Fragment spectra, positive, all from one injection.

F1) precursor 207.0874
Dominant (> 33 %): 95.0603 [C5H7N2+], 122.0712 [C6H8N3+ (C3H3NO2 lost)], 137.0822 [C6H9N4+ (C3H2O2 lost)], 163.0998 [C8H11N4+ (CO2 lost)], 166.1087, 179.0929 [C8H11N4O+ (CO lost)], 188.1058 | Intermediate (8–33 %): 97.0760 [C5H9N2+], 110.0714 [C5H8N3+ (C4H3NO2 lost)], 111.0915 [C6H11N2+ (C3N2O2 lost)], 112.0868, 124.0871 [C6H10N3+ (C3HNO2 lost)], 148.0869 [C8H10N3+ (CHNO2 lost)], 149.0840, 150.1045, 161.0822 [C8H9N4+ (CH2O2 lost)], 164.0954, 165.1156
Best ion formula, uncertain: C9H11N4O2+. Confidence 0.56. Elutes at 5 s.

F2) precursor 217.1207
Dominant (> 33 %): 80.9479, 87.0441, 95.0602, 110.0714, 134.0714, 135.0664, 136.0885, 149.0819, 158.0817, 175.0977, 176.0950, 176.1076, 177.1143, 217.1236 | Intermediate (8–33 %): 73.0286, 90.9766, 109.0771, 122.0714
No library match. Formula: undetermined. Elutes at 5 s.

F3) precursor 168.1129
Dominant (> 33 %): 124.0871 [C6H10N3+ (C2H4O lost)], 168.1129 [C8H14N3O+ (precursor)] | Intermediate (8–33 %): 59.0608 [C2H7N2+], 69.0455 [C3H5N2+ (C5H9NO lost)], 85.0770 [C4H9N2+ (C4H5NO lost)], 97.0770 [C5H9N2+ (C3H5NO lost)], 109.0762 [C6H9N2+ (C2H5NO lost)], 110.0716 [C5H8N3+ (C3H6O lost)], 111.0926 [C6H11N2+ (C2H3NO lost)], 125.0823, 126.0788, 126.1042, 127.0742, 128.0582, 129.0422, 140.0835 [C6H10N3O+ (C2H4 lost)], 152.0699 | Minor (≤ 8 %): 127.0994
Best ion formula, uncertain: C8H14N3O+. Confidence 0.59. Elutes at 6 s.
Ranked candidates for C8H13N3O [M+H]+: CC(=O)N(C)CCc1c[nH]cn1 (in silico) 12% | none of these 88%

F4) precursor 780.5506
Dominant (> 33 %): 146.9818, 184.0733 [C5H15NO4P+] | Intermediate (8–33 %): 86.0964 [C5H12N+] | Minor (≤ 8 %): 57.0703, 60.0811, 67.0545, 71.0731, 71.0857, 81.0699, 85.1012, 95.0854, 109.1011, 124.9998 [C2H6O4P+], 575.5031, 597.4847, 598.4874, 721.4779, 780.5513 [C44H79NO8P+ (precursor)]
Likely the lipid PC 36:5 (C44H78NO8P, [M+H]+). Confidence 0.82. Elutes at 8 s.

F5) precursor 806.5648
Dominant (> 33 %): 86.0964 [C5H12N+], 146.9818, 184.0733 [C5H15NO4P+] | Minor (≤ 8 %): 57.0703, 60.0811, 67.0545, 71.0731, 81.0699 [C6H9+], 83.0855, 87.0996, 93.0697, 95.0854 [C7H11+], 109.1010, 124.9999 [C2H6O4P+], 185.0768, 623.4991, 624.5016, 747.4895
A weak lead: PC 38:6, C46H80NO8P, [M+H]+. This ion alone may not settle the call. Confidence 0.60. Elutes at 8 s.

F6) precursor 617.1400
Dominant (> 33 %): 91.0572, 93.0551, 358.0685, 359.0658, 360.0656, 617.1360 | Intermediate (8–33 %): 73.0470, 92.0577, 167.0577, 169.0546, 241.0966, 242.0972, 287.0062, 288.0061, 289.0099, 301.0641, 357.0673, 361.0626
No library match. Formula: undetermined. Elutes at 9 s.

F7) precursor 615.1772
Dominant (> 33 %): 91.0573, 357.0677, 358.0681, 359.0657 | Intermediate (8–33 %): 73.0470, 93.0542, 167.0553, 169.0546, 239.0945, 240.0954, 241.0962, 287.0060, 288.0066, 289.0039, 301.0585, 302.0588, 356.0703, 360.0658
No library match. Formula: undetermined. Elutes at 9 s.

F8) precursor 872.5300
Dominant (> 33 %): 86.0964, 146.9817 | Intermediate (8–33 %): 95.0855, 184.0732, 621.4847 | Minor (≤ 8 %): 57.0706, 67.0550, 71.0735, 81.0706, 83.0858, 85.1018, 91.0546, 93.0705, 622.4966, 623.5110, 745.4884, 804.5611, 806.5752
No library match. Formula: undetermined. Elutes at 10 s.

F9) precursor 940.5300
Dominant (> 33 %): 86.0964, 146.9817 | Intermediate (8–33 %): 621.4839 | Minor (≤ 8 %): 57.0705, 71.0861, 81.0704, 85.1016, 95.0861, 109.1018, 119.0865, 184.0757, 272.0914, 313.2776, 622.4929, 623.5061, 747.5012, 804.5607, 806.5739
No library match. Formula: undetermined. Elutes at 14 s.

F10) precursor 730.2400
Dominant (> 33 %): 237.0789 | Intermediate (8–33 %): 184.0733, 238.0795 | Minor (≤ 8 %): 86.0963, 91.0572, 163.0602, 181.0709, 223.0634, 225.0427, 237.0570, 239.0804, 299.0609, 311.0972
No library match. Candidate ion formulas, none certain: C28H44NO21+ 0.23. Elutes at 16 s.

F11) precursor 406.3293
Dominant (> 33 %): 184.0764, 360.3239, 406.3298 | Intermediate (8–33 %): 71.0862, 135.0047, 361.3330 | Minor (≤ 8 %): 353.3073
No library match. Formula: undetermined. Losses from the precursor: CH2O2 to 360.3239. Elutes at 17 s.

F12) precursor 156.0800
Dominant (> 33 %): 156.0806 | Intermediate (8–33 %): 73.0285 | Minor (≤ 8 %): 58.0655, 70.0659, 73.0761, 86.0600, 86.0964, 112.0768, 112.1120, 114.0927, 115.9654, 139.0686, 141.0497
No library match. Candidate ion formulas, none certain: C4H15NO3P+ 0.09. Elutes at 19 s.

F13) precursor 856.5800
Dominant (> 33 %): 86.0964 [C5H12N+], 146.9817 [C2H5NaO4P+], 184.0733 | Intermediate (8–33 %): 71.0736, 673.5148 | Minor (≤ 8 %): 57.0706 [C4H9+], 67.0549 [C5H7+], 71.0862 [C5H11+], 79.0546 [C6H7+], 81.0704 [C6H9+], 85.1017, 87.1003, 91.0549 [C7H7+], 93.0703, 95.0862 [C7H11+], 125.0004, 674.5343, 797.5217
Best ion formula, uncertain: C48H84NNaO8P+. Likely class: Glycerophospholipids. Confidence 0.59. Elutes at 21 s.

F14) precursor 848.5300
Dominant (> 33 %): 86.0964 [C5H12N+], 146.9817 [C2H5NaO4P+], 184.0733 | Intermediate (8–33 %): 95.0854 [C7H11+], 597.4855, 780.5502 | Minor (≤ 8 %): 57.0707 [C4H9+], 67.0550 [C5H7+], 71.0735, 71.0863, 81.0700 [C6H9+], 83.0863 [C6H11+], 109.1025 [C8H13+], 125.0011, 575.5012, 598.4836, 721.4782, 781.5495
Best ion formula, uncertain: C45H80NNaO10P+. This ion alone may not settle the call. Confidence 0.82. Elutes at 21 s.

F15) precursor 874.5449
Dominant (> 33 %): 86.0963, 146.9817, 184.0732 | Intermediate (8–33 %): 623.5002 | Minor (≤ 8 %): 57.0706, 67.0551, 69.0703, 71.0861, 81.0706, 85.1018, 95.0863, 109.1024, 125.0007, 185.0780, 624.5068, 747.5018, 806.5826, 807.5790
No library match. Formula: undetermined. Elutes at 22 s.

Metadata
MS platform: Q Exactive
Preparation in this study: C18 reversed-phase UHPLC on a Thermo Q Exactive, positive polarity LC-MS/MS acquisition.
Method: C18 RP-UHPLC, positive mode, Q Exactive
Run type: pooled QC
Dataset: ONR HumanStudy
Tags: Sleep
